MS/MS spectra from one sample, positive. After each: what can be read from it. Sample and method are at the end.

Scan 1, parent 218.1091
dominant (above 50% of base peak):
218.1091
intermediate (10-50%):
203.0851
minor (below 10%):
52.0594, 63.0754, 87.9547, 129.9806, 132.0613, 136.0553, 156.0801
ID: Tentative formulas, best first: C12H13FN3+ 0.34. Eluted at 3.8 min.

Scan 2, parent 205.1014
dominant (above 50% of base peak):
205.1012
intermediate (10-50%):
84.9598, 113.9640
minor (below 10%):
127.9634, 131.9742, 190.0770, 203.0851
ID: Composition C16H13+; not identified further. May be an in-source fragment. Eluted at 3.8 min.

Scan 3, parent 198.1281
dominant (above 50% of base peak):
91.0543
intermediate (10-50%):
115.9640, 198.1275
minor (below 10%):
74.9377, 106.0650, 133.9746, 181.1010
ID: Composition C14H16N+; not identified further. This scan alone may not settle the call. Confidence 0.98. Eluted at 6.6 min.

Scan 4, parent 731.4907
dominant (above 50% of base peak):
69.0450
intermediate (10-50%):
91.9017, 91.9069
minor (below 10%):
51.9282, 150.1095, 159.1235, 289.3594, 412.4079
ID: No annotation. Eluted at 8.3 min.

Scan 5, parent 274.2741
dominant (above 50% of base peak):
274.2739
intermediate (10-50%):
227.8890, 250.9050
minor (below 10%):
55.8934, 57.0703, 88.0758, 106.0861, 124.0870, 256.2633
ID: Neutral losses: H2O to 256.2633. Main product ions: 256.2633 C16H34NO+, 106.0861 C4H12NO2+, 88.0758 C4H10NO+, 57.0703 C4H9+. Composition C16H36NO2+; not identified further. Eluted at 10.2 min.

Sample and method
Mass spectrometer: Q Exactive
Run type: pooled QC
Method: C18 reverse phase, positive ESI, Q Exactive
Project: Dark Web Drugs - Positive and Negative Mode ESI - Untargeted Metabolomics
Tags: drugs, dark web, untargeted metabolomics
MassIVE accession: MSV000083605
